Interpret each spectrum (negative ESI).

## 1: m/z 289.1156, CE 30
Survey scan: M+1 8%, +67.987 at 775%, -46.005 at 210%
[65.9611,3]|[87.0551,4]|[93.0165,3]|[100.9325,3]|[113.0345,5] "C4H5N2O2- (C6H12N2O4 lost)"|[115.0502,24] "C4H7N2O2- (C6H10N2O4 lost)"|[115.9195,5]|[129.0660,5] "C5H9N2O2- (C5H8N2O4 lost)"|[174.9554,9]|[187.1195,17] "C7H15N4O2- (C3H2O4 lost)"|[215.1147,100] "C8H15N4O3- (C2H2O3 lost)"|[224.7716,8]|[243.1099,50] "C9H15N4O4- (CH2O2 lost)"|[246.0869,4]
Ion formula probably C10H17N4O6-. Likely class: Carboxylic acids and derivatives. Elutes at 18.9 min.

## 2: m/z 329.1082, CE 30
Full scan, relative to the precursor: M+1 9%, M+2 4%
[68.9945,21]|[112.9844,100] "C2F3O2-"|[215.1142,3]
Likely formula C8H16N4O3 ([M+CF3COO]-, ion C10H16F3N4O5-). Likely class: Carboxylic acids and derivatives. This ion alone may not settle the call. Elutes at 19.3 min.

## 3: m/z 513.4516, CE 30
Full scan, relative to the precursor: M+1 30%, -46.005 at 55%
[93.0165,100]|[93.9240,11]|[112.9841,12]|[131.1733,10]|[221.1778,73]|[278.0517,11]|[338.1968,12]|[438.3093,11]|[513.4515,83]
The ion is C31H61O5-. This ion alone may not settle the call. Much of the strong signal is not assigned to this ion. Elutes at 18.9 min.

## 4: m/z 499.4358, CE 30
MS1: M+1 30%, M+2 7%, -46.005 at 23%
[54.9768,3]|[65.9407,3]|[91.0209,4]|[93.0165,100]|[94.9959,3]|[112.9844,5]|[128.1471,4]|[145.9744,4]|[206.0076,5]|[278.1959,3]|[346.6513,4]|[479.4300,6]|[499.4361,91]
Ion formula probably C30H59O5-. This ion alone may not settle the call. Much of the strong signal is not assigned to this ion. Elutes at 19.2 min.

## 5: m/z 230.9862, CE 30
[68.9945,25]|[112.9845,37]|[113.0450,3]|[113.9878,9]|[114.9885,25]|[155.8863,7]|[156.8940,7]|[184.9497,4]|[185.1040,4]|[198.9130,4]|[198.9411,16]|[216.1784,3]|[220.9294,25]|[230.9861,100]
Likely inorganic or metal-containing ion. Elutes at 19.3 min.

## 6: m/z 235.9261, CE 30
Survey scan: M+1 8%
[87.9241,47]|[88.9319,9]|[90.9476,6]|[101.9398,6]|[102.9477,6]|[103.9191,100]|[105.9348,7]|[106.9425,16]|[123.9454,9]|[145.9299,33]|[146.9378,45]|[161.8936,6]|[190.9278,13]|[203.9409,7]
Likely inorganic or metal-containing ion. Elutes at 19.0 min.

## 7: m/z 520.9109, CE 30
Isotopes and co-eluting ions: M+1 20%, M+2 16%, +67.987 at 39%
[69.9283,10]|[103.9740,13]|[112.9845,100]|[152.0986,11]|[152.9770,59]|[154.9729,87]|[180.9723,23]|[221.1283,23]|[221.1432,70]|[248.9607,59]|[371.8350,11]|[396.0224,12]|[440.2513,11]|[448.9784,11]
Likely inorganic or metal-containing ion. Elutes at 19.1 min.

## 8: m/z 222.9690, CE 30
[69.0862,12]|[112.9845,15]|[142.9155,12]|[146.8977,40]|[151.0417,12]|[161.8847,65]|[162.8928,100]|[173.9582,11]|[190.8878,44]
Likely inorganic or metal-containing ion. Elutes at 18.9 min.

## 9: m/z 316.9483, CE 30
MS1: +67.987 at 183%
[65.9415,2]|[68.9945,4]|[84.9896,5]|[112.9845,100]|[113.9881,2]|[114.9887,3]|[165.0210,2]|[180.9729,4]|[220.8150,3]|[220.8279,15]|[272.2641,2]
Likely inorganic or metal-containing ion. Elutes at 19.3 min.

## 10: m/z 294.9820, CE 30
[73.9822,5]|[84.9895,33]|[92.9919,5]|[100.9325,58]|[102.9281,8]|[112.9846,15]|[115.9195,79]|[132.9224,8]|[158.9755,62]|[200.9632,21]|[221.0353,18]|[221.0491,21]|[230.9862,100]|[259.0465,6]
Likely inorganic or metal-containing ion. Elutes at 19.2 min.

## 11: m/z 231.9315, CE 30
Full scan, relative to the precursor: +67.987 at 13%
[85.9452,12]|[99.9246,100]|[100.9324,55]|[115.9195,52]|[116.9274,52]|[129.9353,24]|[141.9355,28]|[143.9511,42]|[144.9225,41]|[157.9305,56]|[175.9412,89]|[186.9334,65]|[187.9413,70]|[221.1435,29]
Likely inorganic or metal-containing ion. Elutes at 19.6 min.

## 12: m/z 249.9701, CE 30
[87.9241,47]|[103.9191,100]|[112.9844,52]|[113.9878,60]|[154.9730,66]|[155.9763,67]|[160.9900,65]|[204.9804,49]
Likely inorganic or metal-containing ion. The spectrum may be mixed. Elutes at 19.2 min.

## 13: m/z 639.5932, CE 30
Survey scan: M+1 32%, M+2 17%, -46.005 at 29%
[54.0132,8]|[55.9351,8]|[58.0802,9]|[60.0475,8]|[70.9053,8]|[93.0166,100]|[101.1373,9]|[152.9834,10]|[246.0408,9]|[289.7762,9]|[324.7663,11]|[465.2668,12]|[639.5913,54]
Ion formula probably C40H79O5-. This ion alone may not settle the call. Much of the strong signal is not assigned to this ion. Elutes at 19.3 min.

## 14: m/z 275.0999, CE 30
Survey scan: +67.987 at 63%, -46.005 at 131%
[53.0607,3]|[70.9322,3]|[87.0552,11]|[100.9324,16]|[112.9846,8]|[113.0346,51] "C4H5N2O2- (C5H10N2O4 lost)"|[115.0502,34] "C4H7N2O2- (C5H8N2O4 lost)"|[115.9195,30]|[139.0010,4]|[158.9745,10]|[201.0992,21] "C7H13N4O3- (C2H2O3 lost)"|[220.9216,24]|[220.9346,6]|[229.0942,100] "C8H13N4O4- (CH2O2 lost)"
Ion formula probably C9H15N4O6-. Elutes at 18.9 min.

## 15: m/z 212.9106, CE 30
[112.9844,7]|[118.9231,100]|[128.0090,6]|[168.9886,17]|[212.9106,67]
Likely inorganic or metal-containing ion. Elutes at 19.0 min.

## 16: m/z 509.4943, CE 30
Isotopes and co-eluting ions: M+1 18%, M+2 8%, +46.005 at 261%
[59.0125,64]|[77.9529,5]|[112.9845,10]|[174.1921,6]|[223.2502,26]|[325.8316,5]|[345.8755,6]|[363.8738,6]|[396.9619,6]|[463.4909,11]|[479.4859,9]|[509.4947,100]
Ion formula probably C33H65O3-. This scan alone may not settle the call. Elutes at 19.2 min.

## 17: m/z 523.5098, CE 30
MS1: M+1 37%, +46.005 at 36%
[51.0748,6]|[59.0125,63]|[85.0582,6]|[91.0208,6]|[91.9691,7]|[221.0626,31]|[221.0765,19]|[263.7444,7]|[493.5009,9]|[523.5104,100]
Ion formula probably C34H67O3-. Elutes at 19.6 min.

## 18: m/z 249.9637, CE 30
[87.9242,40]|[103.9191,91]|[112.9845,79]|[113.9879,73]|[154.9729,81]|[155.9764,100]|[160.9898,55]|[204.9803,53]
Likely inorganic or metal-containing ion. The spectrum may be mixed. Elutes at 18.9 min.

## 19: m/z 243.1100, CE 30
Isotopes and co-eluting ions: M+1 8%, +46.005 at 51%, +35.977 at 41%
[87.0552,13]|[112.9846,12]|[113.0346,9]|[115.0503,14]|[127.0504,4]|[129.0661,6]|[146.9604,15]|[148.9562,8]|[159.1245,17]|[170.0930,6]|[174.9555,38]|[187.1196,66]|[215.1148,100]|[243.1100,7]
Likely magnesium adduct ion: MgC11H15N4O-. Elutes at 19.0 min.

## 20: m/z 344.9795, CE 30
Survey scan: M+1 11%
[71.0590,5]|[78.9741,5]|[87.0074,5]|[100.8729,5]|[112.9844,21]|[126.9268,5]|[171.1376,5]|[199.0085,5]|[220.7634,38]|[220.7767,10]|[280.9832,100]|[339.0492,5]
Likely inorganic or metal-containing ion. Elutes at 19.1 min.

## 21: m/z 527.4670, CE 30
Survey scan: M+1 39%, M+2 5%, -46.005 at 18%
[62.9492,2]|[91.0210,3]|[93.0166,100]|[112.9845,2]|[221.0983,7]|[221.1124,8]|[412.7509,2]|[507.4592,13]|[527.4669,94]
The ion is C32H63O5-. This ion alone may not settle the call. Much of the strong signal is not assigned to this ion. Elutes at 19.2 min.

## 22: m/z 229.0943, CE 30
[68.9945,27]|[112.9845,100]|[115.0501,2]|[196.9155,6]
Ion formula probably C8H13N4O4-. This ion alone may not settle the call. Much of the strong signal is not assigned to this ion. The spectrum may be mixed. Elutes at 19.0 min.

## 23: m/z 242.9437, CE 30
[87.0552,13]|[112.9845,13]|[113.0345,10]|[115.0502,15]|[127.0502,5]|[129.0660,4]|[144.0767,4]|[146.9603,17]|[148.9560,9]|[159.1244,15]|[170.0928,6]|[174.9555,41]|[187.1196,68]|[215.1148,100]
Unassigned. The spectrum may be mixed. Elutes at 18.9 min.

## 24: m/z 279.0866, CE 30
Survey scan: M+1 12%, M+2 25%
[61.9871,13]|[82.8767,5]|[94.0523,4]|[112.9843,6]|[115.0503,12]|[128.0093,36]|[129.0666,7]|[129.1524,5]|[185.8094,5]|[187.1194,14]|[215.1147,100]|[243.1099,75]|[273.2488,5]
Ranked ion formulas (unconfirmed): C9H16ClN4O4- (score 0.27, explains 60%). Losses from the precursor: HCl to 243.1099. Elutes at 19.3 min.

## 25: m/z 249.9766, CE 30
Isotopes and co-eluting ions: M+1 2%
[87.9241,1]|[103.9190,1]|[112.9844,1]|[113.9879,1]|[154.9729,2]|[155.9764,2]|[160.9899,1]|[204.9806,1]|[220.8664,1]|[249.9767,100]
Likely inorganic or metal-containing ion. Elutes at 19.4 min.

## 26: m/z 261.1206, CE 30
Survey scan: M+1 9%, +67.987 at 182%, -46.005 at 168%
[87.0553,8] "C3H7N2O- (C6H10N2O4 lost)"|[90.9324,20]|[102.1183,4]|[112.9844,6]|[113.0347,4]|[115.0502,6] "C4H7N2O2- (C5H10N2O3 lost)"|[128.8824,19]|[144.9906,5]|[146.9225,21]|[159.1244,18] "C6H15N4O- (C3H2O4 lost)"|[187.1195,100] "C7H15N4O2- (C2H2O3 lost)"|[189.0075,5]|[215.1148,84] "C8H15N4O3- (CH2O2 lost)"|[223.9604,4]
Ion formula probably C9H17N4O5-. Elutes at 18.9 min.

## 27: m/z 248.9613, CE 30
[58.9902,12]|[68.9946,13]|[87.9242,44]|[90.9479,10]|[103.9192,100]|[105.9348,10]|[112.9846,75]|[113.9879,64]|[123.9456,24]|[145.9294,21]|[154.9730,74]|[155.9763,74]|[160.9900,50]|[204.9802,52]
Likely inorganic or metal-containing ion. The spectrum may be mixed. Elutes at 19.1 min.

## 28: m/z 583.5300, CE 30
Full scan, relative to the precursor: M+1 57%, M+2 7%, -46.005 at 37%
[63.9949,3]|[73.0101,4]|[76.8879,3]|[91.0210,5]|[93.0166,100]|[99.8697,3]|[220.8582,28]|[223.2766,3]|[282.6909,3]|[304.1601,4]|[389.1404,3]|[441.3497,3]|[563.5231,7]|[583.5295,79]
Ion formula probably C36H71O5-. This ion alone may not settle the call. Much of the strong signal is not assigned to this ion. Elutes at 19.5 min.

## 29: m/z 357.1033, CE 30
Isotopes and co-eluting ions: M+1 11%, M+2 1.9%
[68.9945,23]|[112.9845,100] "C2H2NaO4-"
Ion formula probably C11H18N4NaO8-. This ion alone may not settle the call. Elutes at 19.0 min.

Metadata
Mass spectrometer: Thermo Q Exactive HF-X Orbitrap
Preparation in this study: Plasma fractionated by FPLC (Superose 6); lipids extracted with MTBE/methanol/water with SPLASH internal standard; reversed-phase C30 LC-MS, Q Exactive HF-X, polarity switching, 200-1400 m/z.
This injection: run type: pooled QC; method: reversed phase C30, polarity switching; chromatography: Reversed phase; Thermo Accucore C30 (150 x 2.1 mm, 2.6 µm); material: Blood (plasma); sample source: Plasma VLDL Fraction
Project: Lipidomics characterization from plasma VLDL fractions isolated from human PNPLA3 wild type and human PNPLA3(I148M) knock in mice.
